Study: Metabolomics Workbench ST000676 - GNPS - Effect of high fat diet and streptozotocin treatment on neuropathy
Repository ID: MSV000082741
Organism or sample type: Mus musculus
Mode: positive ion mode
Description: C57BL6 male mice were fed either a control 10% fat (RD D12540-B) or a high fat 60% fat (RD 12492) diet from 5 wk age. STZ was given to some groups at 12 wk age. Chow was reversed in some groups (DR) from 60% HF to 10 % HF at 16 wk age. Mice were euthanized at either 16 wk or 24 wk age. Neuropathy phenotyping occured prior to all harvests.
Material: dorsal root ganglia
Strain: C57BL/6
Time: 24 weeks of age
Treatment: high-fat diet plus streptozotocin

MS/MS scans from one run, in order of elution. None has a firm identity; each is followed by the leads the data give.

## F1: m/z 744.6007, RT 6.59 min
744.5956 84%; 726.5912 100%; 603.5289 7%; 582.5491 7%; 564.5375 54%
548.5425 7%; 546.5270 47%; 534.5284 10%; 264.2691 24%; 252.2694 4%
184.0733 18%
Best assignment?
Tentatively the lipid HexCer 36:1;O3 (C42H81NO9, [M+H]+).
Annotated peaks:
- m/z 184.0733 C9H12O4+•
- m/z 252.2694 C17H34N+
- m/z 264.2691 C18H34N+
- m/z 534.5284 C35H68NO2+
- m/z 546.5270 C36H68NO2+
- m/z 548.5425 C36H70NO2+
- m/z 564.5375 C36H70NO3+
- m/z 582.5491 C36H72NO4+
- m/z 726.5912 C42H80NO8+ (loss of H2O)
- m/z 744.5956 C42H82NO9+ precursor

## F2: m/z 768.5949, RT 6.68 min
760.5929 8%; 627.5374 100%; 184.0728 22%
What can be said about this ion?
Ion C44H83NO7P+, likely [M+H]+ of C44H82NO7P; structure open.
Annotated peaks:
- m/z 184.0728 C5H15NO4P+
- m/z 627.5374 C41H71O4+

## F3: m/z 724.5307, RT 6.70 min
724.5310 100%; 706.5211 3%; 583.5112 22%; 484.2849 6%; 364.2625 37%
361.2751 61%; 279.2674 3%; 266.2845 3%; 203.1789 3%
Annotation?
Tentatively the lipid PE O-36:5 (C41H74NO7P, [M+H]+).
Annotated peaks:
- m/z 203.1789 C15H23+
- m/z 266.2845 C18H36N+
- m/z 279.2674 C19H35O+
- m/z 361.2751 C23H37O3+
- m/z 484.2849 C25H43NO6P+
- m/z 583.5112 C39H67O3+
- m/z 706.5211 C41H73NO6P+ (loss of H2O)
- m/z 724.5310 C41H75NO7P+ precursor

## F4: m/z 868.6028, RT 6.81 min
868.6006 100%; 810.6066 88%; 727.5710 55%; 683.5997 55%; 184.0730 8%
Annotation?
Best ion formula, uncertain: C48H87NO10P+. This scan alone may not settle the call.

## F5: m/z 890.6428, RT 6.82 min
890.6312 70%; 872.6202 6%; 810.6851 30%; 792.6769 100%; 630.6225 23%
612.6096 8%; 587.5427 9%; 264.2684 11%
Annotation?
Tentatively the lipid SHexCer 42:2;O2 (C48H91NO11S, [M+H]+).
Annotated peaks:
- m/z 264.2684 C18H34N+
- m/z 630.6225 C42H80NO2+
- m/z 792.6769 C48H90NO7+ (loss of H2O4S)
- m/z 810.6851 C48H92NO8+ (loss of SO3)
- m/z 890.6312 C48H92NO11S+ precursor

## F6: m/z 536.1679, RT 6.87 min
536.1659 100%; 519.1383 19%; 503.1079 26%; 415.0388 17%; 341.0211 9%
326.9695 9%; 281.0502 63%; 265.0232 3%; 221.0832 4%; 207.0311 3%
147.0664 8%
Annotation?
Reads as siloxane background ion.

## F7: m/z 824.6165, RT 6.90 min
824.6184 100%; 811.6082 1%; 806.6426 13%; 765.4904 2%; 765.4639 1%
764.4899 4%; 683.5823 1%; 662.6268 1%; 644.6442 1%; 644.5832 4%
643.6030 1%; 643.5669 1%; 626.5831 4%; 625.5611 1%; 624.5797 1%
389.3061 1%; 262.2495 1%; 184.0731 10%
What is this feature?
Best ion formula, uncertain: C47H87NO8P+. This scan alone may not settle the call.

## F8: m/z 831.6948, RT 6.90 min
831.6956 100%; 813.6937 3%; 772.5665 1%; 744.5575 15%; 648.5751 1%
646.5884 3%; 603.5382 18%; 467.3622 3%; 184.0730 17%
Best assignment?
Best ion formula, uncertain: C47H96N2O7P+.
Annotated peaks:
- m/z 184.0730 C5H15NO4P+
- m/z 467.3622 C23H52N2O5P+
- m/z 646.5884 C38H81NO4P+
- m/z 831.6956 C47H96N2O7P+ precursor

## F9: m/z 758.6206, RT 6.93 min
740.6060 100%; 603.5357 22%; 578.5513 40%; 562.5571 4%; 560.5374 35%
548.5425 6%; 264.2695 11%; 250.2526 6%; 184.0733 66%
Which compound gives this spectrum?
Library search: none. No confident formula. Mass differences fit H2O to 740.6060, C6H12O6 to 578.5513.

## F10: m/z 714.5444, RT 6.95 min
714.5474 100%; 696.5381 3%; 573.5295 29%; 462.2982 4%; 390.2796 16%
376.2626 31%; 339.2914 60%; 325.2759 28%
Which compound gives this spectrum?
Best ion formula, uncertain: C40H77NO7P+.
Annotated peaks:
- m/z 339.2914 C21H39O3+
- m/z 462.2982 C23H45NO6P+
- m/z 696.5381 C40H75NO6P+ (loss of H2O)
- m/z 714.5474 C40H77NO7P+ precursor

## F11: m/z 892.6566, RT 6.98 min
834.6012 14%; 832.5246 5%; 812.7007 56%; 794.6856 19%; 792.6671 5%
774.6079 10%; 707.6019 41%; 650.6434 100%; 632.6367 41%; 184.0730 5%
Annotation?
Tentatively the lipid SHexCer 42:1;O2 (C48H93NO11S, [M+H]+).
Annotated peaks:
- m/z 632.6367 C42H82NO2+
- m/z 650.6434 C42H84NO3+
- m/z 792.6671 C48H90NO7+ (loss of H4O4S)
- m/z 794.6856 C48H92NO7+ (loss of H2O4S)
- m/z 812.7007 C48H94NO8+ (loss of SO3)

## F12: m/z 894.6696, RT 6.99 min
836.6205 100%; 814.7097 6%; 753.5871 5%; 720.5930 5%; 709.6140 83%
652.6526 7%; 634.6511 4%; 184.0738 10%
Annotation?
Best ion formula, uncertain: C48H94NO11S+. What was isolated is the M+2 isotope of that ion.

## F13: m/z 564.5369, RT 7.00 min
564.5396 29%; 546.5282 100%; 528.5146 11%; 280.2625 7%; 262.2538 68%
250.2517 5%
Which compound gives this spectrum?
Tentatively the lipid Cer 36:2;O2 (C36H69NO3, [M+H]+).
Annotated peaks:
- m/z 250.2517 C17H32N+
- m/z 262.2538 C18H32N+
- m/z 280.2625 C18H34NO+
- m/z 528.5146 C36H66NO+ (loss of 2 H2O)
- m/z 546.5282 C36H68NO2+ (loss of H2O)
- m/z 564.5396 C36H70NO3+ precursor

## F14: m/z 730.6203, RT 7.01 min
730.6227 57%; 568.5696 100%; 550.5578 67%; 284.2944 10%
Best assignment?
Likely the lipid HexCer 36:0;O2 (C42H83NO8, [M+H]+).
Annotated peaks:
- m/z 284.2944 C18H38NO+
- m/z 550.5578 C36H72NO2+
- m/z 568.5696 C36H74NO3+
- m/z 730.6227 C42H84NO8+ precursor

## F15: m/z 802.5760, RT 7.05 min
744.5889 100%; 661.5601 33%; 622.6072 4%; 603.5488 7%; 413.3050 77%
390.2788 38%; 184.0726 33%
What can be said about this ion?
Composition C47H81NO7P+; not identified further.
Annotated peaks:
- m/z 184.0726 C5H15NO4P+
- m/z 661.5601 C45H73O3+

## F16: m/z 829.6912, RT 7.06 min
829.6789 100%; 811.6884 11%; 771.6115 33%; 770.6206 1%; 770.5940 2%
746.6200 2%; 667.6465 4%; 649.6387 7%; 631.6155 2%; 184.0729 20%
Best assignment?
Ion C47H94N2O7P+, likely [M+H]+ of C47H93N2O7P; structure open.
Annotated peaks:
- m/z 184.0729 C5H15NO4P+
- m/z 746.6200 C46H85NO4P+ (loss of CH9NO3)
- m/z 829.6789 C47H94N2O7P+ precursor

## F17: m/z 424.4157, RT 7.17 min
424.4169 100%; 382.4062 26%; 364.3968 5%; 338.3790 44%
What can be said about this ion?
Best ion formula, uncertain: C27H54NO2+.
Annotated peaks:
- m/z 338.3790 C23H48N+ (loss of C4H6O2)
- m/z 382.4062 C25H52NO+ (loss of C2H2O)
- m/z 424.4169 C27H54NO2+ precursor

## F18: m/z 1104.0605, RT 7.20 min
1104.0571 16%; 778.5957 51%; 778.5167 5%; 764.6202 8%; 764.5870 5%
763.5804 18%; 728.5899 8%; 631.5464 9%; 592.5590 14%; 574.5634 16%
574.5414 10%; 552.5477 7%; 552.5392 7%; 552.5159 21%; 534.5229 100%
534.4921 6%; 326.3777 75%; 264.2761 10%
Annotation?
Best ion formula, uncertain: C70H139N2O6+. This scan alone may not settle the call.

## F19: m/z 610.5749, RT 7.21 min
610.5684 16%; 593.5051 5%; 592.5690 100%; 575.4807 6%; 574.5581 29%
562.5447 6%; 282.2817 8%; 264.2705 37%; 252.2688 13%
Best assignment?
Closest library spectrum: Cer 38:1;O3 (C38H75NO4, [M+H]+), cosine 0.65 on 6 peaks; too weak to name it. Candidate ion formulas, none certain: C38H76NO4+, score 0.39.

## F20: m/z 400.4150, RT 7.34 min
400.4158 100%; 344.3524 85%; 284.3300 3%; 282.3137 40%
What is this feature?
Ion C25H54NO2+, likely [M]+ of C25H54NO2; structure open. This scan alone may not settle the call.
Annotated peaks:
- m/z 282.3137 C19H40N+
- m/z 284.3300 C19H42N+
- m/z 344.3524 C21H46NO2+ (loss of C4H8)
- m/z 400.4158 C25H54NO2+ precursor

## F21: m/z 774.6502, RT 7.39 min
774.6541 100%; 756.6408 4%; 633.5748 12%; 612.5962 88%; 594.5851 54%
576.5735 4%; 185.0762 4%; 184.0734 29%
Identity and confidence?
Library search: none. No confident formula. Mass differences fit C6H10O5 to 612.5962, C6H12O6 to 594.5851.

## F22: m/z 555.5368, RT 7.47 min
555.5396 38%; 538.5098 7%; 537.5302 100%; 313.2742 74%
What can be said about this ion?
Best ion formula, uncertain: C35H71O4+. This ion alone may not settle the call.

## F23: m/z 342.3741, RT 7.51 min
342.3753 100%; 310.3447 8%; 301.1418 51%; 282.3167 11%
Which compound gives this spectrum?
Best ion formula, uncertain: C22H48NO+.

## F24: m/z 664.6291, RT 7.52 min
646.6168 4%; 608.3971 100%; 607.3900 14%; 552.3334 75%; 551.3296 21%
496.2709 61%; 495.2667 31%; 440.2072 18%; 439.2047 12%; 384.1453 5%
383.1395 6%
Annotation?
Best ion formula, uncertain: C42H82NO4+. Some main peaks are unassigned, so the spectrum may be mixed.

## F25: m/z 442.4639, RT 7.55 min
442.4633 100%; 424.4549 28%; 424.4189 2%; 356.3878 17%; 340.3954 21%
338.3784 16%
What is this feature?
Composition C28H60NO2+; not identified further.
Annotated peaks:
- m/z 338.3784 C23H48N+
- m/z 340.3954 C23H50N+
- m/z 356.3878 C23H50NO+ (loss of C5H10O)
- m/z 442.4633 C28H60NO2+ precursor
